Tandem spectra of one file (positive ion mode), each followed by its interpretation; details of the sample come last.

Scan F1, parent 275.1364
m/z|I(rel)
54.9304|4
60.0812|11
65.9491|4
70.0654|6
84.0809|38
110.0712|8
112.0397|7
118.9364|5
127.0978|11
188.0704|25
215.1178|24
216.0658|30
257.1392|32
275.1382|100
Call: Fragments with one fitting formula: 127.0978 C5H11N4+, 112.0397 C5H6NO2+, 110.0712 C5H8N3+, 84.0809 C5H10N+, 70.0654 C4H8N+, 60.0812 C3H10N+. Possible markers: 110.0712 (histidine immonium), 84.0809 (lysine or pipecolate immonium), 70.0654 (proline immonium). Retention 39 s.

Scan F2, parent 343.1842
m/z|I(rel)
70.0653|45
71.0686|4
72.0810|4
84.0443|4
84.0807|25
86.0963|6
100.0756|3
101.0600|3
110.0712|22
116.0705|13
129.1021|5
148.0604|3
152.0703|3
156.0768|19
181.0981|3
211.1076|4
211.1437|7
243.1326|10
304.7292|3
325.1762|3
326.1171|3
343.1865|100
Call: Fragments with one fitting formula: 156.0768 C6H10N3O2+, 152.0703 C8H10NO2+, 148.0604 C5H10NO4+, 129.1021 C6H13N2O+, 116.0705 C5H10NO2+, 110.0712 C5H8N3+, 101.0600 C5H9O2+, 100.0756 C5H10NO+, 86.0963 C5H12N+, 84.0807 C5H10N+, 84.0443 C4H6NO+, 72.0810 C4H10N+, 70.0653 C4H8N+. Possible markers: 110.0712 (histidine immonium), 84.0807 (lysine or pipecolate immonium), 70.0653 (proline immonium). Retention 30 s.

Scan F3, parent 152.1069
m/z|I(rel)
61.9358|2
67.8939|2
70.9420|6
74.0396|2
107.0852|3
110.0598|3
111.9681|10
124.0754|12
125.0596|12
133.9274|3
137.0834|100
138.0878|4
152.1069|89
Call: Likely formula C9H13NO ([M+H]+, ion C9H14NO+). Retention 51 s.
Fragment ions: 124.0754 = C7H10NO+ | 137.0834 = C8H11NO+• | 152.1069 = C9H14NO+ (precursor)

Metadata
Source: Mus musculus
Instrument: Q Exactive
Preparation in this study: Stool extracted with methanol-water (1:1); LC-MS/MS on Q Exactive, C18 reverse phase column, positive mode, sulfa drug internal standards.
Time: surgery
Method: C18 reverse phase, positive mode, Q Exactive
Strain: C57BL/6N
Sleep: sleep deprivation
Extract: methanol-water (1:1)
Material: stool
Treatment: MV
Latitude and longitude as deposited: 42.06 N, 87.67 W
Data set: ONR Primary - Stool
Tags: sleep, GNPS, ONR, Stool, Metabolomics
